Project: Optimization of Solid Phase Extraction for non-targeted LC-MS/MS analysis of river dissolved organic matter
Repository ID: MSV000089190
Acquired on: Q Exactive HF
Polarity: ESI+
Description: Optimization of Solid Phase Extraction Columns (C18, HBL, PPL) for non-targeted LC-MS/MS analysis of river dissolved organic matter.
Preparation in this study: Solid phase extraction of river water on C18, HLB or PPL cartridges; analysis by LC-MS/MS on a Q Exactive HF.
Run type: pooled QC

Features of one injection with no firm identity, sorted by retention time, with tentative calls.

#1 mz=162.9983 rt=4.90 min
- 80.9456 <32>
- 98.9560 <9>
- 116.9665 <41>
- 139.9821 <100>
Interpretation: Reads as inorganic or metal-containing ion. (p = 0.80)

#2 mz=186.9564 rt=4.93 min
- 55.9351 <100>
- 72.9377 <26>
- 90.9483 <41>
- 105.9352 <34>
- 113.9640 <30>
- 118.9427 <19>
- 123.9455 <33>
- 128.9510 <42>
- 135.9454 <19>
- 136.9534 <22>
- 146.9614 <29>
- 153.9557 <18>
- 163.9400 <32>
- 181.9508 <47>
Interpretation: Reads as inorganic or metal-containing ion. (p = 0.80)

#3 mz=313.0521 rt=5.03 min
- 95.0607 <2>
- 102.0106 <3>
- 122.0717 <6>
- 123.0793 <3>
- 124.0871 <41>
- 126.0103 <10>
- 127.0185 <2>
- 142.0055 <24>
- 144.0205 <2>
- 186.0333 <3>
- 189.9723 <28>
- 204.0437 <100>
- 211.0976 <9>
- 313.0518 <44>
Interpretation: Ion formula C12H14ClN4O2S+; adduct and structure open.

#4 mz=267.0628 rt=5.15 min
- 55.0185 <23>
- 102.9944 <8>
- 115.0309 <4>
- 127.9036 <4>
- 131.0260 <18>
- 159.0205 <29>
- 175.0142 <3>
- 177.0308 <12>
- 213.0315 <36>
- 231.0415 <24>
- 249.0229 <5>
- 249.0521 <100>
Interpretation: [M+H]+ of C9H15O7P; best candidate, uncertain: 3-[bis(2-carboxyethyl)phosphoryl]propanoic acid, O=C(O)CCP(=O)(CCC(=O)O)CCC(=O)O. Class: Carboxylic acids and derivatives. (p = 0.55).
Ranked candidates for C9H15O7P [M+H]+: 0.55 3-[bis(2-carboxyethyl)phosphoryl]propanoic acid, O=C(O)CCP(=O)(CCC(=O)O)CCC(=O)O; 0.45 other
Peaks: 55.0185: C3H3O+; 159.0205: C6H8O3P+ (loss of C3H8O4); 177.0308: C6H10O4P+ (loss of C3H6O3); 213.0315: C9H10O4P+ (loss of 3 H2O); 231.0415: C9H12O5P+ (loss of 2 H2O); 249.0521: C9H14O6P+ (loss of H2O)

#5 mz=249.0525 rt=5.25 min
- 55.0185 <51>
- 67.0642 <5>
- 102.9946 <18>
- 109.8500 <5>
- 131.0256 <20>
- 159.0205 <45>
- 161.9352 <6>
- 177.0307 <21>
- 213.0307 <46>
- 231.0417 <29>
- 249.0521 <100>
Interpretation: Tentative composition C9H14O6P+. (p = 0.79).
Ranked candidates for C9H15O7P [M+H-H2O]+: 0.30 3-[bis(2-carboxyethyl)phosphoryl]propanoic acid, O=C(O)CCP(=O)(CCC(=O)O)CCC(=O)O; 0.70 other
Peaks: 55.0185: C3H3O+ (loss of C6H11O5P); 159.0205: C6H8O3P+ (loss of C3H6O3); 177.0307: C6H10O4P+ (loss of C3H4O2); 213.0307: C9H10O4P+ (loss of 2 H2O); 231.0417: C9H12O5P+ (loss of H2O); 249.0521: C9H14O6P+ (precursor)

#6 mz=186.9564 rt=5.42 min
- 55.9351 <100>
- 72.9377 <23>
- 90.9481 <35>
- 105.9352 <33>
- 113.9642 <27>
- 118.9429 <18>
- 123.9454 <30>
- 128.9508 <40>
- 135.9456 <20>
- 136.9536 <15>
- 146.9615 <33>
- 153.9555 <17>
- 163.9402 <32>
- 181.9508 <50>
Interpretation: Reads as inorganic or metal-containing ion. (p = 0.80)

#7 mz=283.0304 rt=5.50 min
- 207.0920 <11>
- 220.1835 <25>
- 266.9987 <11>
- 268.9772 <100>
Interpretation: Reads as inorganic or metal-containing ion. This scan alone may not settle the call. (p = 0.78)

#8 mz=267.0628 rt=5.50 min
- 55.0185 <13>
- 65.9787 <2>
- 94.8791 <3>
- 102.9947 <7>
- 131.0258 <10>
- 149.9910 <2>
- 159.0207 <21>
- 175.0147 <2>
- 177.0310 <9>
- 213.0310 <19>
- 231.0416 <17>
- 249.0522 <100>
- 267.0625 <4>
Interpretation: [M+H]+ of C9H15O7P; best candidate, uncertain: 3-[bis(2-carboxyethyl)phosphoryl]propanoic acid, O=C(O)CCP(=O)(CCC(=O)O)CCC(=O)O. Class: Carboxylic acids and derivatives. (p = 0.55).
Ranked candidates for C9H15O7P [M+H]+: 0.55 3-[bis(2-carboxyethyl)phosphoryl]propanoic acid, O=C(O)CCP(=O)(CCC(=O)O)CCC(=O)O; 0.45 other
Peaks: 55.0185: C3H3O+; 159.0207: C6H8O3P+ (loss of C3H8O4); 177.0310: C6H10O4P+ (loss of C3H6O3); 213.0310: C9H10O4P+ (loss of 3 H2O); 231.0416: C9H12O5P+ (loss of 2 H2O); 249.0522: C9H14O6P+ (loss of H2O); 267.0625: C9H16O7P+ (precursor)

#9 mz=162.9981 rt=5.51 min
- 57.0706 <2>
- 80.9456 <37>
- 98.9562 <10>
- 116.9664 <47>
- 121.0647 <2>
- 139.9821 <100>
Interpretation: Reads as inorganic or metal-containing ion. (p = 0.80)

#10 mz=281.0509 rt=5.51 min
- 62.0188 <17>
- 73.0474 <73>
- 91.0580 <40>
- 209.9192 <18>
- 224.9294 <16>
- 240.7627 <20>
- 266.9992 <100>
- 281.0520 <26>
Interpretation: Reads as siloxane background ion. (p = 0.95)

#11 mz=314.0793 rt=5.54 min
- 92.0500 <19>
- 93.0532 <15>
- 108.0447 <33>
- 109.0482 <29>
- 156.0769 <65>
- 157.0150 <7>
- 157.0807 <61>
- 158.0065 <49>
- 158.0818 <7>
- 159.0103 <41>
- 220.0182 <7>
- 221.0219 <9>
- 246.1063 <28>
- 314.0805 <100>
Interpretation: Low-mass fragments fit 156.0769 C6H10N3O2+, 108.0447 C6H6NO+, 92.0500 C6H6N+.

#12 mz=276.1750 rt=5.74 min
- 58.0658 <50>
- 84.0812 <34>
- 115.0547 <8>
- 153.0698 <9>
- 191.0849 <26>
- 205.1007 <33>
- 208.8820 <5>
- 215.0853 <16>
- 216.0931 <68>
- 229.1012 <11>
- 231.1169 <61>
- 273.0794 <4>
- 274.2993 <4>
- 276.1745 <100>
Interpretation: Likely cyclobenzaprine, CN(C)CCC=C1c2ccccc2C=Cc2ccccc21 (C20H21N, [M+H]+). Class: Dibenzocycloheptenes. (p = 0.76).
Ranked candidates for C20H21N [M+H]+: 0.76 cyclobenzaprine, CN(C)CCC=C1c2ccccc2C=Cc2ccccc21; 0.24 other
Peaks: 58.0658: C3H8N+ dimethyliminium; 84.0812: C5H10N+ (loss of C15H12); 115.0547: C9H7+ (loss of C11H15N); 153.0698: C12H9+ (loss of C8H13N); 191.0849: C15H11+ (loss of C5H11N); 205.1007: C16H13+ from *C=C1c2ccccc2C=Cc2ccccc21; 216.0931: C17H12+•; 231.1169: C18H15+ (loss of C2H7N); 276.1745: C20H22N+ (precursor)

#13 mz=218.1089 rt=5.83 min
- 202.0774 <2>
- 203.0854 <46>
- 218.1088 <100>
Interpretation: Tentative composition C12H13FN3+. This scan alone may not settle the call. (p = 0.69).
Peaks: 202.0774: C11H9FN3+ (loss of CH4); 203.0854: C11H10FN3+•; 218.1088: C12H13FN3+ (precursor)

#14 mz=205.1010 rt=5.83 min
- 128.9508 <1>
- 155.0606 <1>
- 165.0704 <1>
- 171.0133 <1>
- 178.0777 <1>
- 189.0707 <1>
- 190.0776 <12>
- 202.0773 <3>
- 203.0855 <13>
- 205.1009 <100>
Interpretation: Ion formula C16H13+; adduct and structure open.

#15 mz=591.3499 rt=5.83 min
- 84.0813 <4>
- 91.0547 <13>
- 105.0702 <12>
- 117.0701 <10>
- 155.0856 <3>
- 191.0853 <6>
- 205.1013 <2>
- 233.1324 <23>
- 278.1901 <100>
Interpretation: Ranked ion formulas (unconfirmed): C28H51N2O11+, score 0.13. Low-mass fragments fit 117.0701 C9H9+, 105.0702 C8H9+, 91.0547 C7H7+.

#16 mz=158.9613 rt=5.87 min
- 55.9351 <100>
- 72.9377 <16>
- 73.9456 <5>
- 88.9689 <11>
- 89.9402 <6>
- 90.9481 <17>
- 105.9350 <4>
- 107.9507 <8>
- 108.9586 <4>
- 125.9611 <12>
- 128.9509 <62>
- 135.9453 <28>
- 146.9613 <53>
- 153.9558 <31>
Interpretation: Reads as inorganic or metal-containing ion. (p = 0.80)

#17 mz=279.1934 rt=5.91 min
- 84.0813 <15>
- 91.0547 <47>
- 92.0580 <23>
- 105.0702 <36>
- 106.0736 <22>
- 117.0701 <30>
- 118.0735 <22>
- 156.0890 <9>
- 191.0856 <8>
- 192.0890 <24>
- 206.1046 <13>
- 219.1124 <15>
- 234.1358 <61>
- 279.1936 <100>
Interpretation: Tentative composition C20H24N+. What was isolated is the M+1 isotope of that ion.

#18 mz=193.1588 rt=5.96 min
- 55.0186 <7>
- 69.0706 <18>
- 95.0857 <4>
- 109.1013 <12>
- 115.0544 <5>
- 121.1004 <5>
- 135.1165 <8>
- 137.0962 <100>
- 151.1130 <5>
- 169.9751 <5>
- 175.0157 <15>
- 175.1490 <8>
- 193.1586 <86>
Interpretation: Ion C13H21O+, likely [M+H]+ of C13H20O; structure open. (p = 0.77).
Ranked candidates for C13H20O [M+H]+: 0.23 Ionone, CC(=O)C=CC1C(C)=CCCC1(C)C; 0.04 3,5,5-trimethyl-6-(2-methylprop-1-enyl)cyclohex-3-en-1-one, CC(C)=CC1C(=O)CC(C)=CC1(C)C; 0.73 other
Peaks: 55.0186: C3H3O+ (loss of C10H18); 69.0706: C5H9+ (loss of C8H12O); 95.0857: C7H11+ (loss of C6H10O); 109.1013: C8H13+ (loss of C5H8O); 121.1004: C9H13+ (loss of C4H8O); 135.1165: C10H15+ (loss of C3H6O); 137.0962: C9H13O+ (loss of C4H8); 175.1490: C13H19+ (loss of H2O); 193.1586: C13H21O+ (precursor)

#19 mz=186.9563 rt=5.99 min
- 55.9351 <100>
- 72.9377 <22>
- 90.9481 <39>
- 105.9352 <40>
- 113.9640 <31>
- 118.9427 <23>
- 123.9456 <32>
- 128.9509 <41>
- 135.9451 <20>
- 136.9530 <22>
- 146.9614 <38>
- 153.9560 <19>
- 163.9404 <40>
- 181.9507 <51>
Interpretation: Reads as inorganic or metal-containing ion. (p = 0.80)

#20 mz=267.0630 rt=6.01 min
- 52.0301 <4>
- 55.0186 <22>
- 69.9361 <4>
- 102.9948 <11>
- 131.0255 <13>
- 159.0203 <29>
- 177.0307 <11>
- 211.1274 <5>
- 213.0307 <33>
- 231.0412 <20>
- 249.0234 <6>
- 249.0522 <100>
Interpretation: [M+H]+ of C9H15O7P; best candidate, uncertain: 3-[bis(2-carboxyethyl)phosphoryl]propanoic acid, O=C(O)CCP(=O)(CCC(=O)O)CCC(=O)O. Class: Carboxylic acids and derivatives. (p = 0.55).
Ranked candidates for C9H15O7P [M+H]+: 0.55 3-[bis(2-carboxyethyl)phosphoryl]propanoic acid, O=C(O)CCP(=O)(CCC(=O)O)CCC(=O)O; 0.45 other
Peaks: 55.0186: C3H3O+; 159.0203: C6H8O3P+ (loss of C3H8O4); 177.0307: C6H10O4P+ (loss of C3H6O3); 213.0307: C9H10O4P+ (loss of 3 H2O); 231.0412: C9H12O5P+ (loss of 2 H2O); 249.0522: C9H14O6P+ (loss of H2O)

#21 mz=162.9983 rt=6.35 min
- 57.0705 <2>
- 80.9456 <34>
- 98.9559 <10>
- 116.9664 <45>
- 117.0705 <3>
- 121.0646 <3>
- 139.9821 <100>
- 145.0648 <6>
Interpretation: Reads as inorganic or metal-containing ion. (p = 0.80)

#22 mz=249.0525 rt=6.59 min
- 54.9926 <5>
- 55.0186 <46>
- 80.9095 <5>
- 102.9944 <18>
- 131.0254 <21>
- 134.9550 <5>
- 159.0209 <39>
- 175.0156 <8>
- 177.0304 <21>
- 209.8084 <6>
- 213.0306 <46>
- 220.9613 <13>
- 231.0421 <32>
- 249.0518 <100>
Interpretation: Tentative composition C9H14O6P+. (p = 0.79).
Ranked candidates for C9H15O7P [M+H-H2O]+: 0.30 3-[bis(2-carboxyethyl)phosphoryl]propanoic acid, O=C(O)CCP(=O)(CCC(=O)O)CCC(=O)O; 0.70 other
Peaks: 55.0186: C3H3O+ (loss of C6H11O5P); 159.0209: C6H8O3P+ (loss of C3H6O3); 175.0156: C6H8O4P+ (loss of C3H6O2); 213.0306: C9H10O4P+ (loss of 2 H2O); 231.0421: C9H12O5P+ (loss of H2O); 249.0518: C9H14O6P+ (precursor)

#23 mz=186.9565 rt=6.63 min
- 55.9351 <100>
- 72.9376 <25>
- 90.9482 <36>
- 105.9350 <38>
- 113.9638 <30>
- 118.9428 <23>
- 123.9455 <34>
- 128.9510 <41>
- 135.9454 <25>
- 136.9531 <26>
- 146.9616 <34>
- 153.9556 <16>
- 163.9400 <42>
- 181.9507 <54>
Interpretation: Reads as inorganic or metal-containing ion. (p = 0.80)

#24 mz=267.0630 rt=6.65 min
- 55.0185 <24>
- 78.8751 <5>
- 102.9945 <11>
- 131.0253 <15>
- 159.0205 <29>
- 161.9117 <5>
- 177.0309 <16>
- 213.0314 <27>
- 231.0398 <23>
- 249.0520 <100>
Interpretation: [M+H]+ of C9H15O7P; best candidate, uncertain: 3-[bis(2-carboxyethyl)phosphoryl]propanoic acid, O=C(O)CCP(=O)(CCC(=O)O)CCC(=O)O. Class: Carboxylic acids and derivatives. (p = 0.55).
Ranked candidates for C9H15O7P [M+H]+: 0.55 3-[bis(2-carboxyethyl)phosphoryl]propanoic acid, O=C(O)CCP(=O)(CCC(=O)O)CCC(=O)O; 0.45 other
Peaks: 55.0185: C3H3O+; 159.0205: C6H8O3P+ (loss of C3H8O4); 177.0309: C6H10O4P+ (loss of C3H6O3); 213.0314: C9H10O4P+ (loss of 3 H2O); 249.0520: C9H14O6P+ (loss of H2O)

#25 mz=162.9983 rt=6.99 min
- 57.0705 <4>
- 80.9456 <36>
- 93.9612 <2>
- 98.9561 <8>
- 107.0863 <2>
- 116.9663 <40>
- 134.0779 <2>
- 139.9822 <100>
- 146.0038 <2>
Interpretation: Reads as inorganic or metal-containing ion. (p = 0.80)

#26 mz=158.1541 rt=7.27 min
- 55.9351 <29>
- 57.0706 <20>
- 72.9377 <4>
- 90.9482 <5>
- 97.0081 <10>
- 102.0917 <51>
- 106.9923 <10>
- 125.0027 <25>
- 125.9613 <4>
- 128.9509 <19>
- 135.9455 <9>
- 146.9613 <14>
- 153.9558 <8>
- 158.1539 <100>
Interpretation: Ion C9H20NO+, likely [M+H]+ of C9H19NO; structure open.

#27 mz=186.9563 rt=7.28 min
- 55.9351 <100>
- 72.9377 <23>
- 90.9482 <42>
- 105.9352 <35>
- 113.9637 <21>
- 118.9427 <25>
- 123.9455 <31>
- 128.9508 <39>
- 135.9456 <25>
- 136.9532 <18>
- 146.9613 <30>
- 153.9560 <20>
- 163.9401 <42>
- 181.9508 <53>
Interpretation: Reads as inorganic or metal-containing ion. (p = 0.80)

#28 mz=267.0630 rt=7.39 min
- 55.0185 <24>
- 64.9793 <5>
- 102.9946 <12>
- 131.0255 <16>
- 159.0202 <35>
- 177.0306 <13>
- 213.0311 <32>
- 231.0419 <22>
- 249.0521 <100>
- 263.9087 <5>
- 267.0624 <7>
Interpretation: [M+H]+ of C9H15O7P; best candidate, uncertain: 3-[bis(2-carboxyethyl)phosphoryl]propanoic acid, O=C(O)CCP(=O)(CCC(=O)O)CCC(=O)O. Class: Carboxylic acids and derivatives. (p = 0.55).
Ranked candidates for C9H15O7P [M+H]+: 0.55 3-[bis(2-carboxyethyl)phosphoryl]propanoic acid, O=C(O)CCP(=O)(CCC(=O)O)CCC(=O)O; 0.45 other
Peaks: 55.0185: C3H3O+; 159.0202: C6H8O3P+ (loss of C3H8O4); 177.0306: C6H10O4P+ (loss of C3H6O3); 213.0311: C9H10O4P+ (loss of 3 H2O); 231.0419: C9H12O5P+ (loss of 2 H2O); 249.0521: C9H14O6P+ (loss of H2O); 267.0624: C9H16O7P+ (precursor)

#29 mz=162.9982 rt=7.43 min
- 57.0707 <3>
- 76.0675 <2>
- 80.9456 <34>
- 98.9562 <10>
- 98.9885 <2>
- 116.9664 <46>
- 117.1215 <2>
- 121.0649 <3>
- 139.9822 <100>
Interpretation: Reads as inorganic or metal-containing ion. (p = 0.80)
